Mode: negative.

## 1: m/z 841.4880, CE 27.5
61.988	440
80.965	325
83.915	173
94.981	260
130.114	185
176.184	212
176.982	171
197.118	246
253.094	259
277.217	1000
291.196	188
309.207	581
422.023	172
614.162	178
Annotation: Peaks explained: 309.207 C18H29O4-, 277.217 C18H29O2-, 253.094 C9H17O8-, 197.118 C11H17O3-. Ion formula probably C44H74O13P-.

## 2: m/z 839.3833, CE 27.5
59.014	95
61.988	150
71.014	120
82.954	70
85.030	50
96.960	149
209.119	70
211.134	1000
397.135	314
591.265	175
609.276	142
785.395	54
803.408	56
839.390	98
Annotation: By mass alone: 71.014 C3H3O2-, 59.014 C2H3O2-. No confident formula. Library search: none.

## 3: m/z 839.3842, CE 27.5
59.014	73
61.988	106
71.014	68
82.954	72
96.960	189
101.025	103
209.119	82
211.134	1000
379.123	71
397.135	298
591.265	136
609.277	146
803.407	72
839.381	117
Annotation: By mass alone: 101.025 C4H5O3-, 71.014 C3H3O2-, 59.014 C2H3O2-. No confident formula. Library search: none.

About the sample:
Source given for the study: Punica granatum
Mass spectrometer: Q Exactive
Study: Reference metabolome of Punica granatum, several tissues, redundant spectra removed
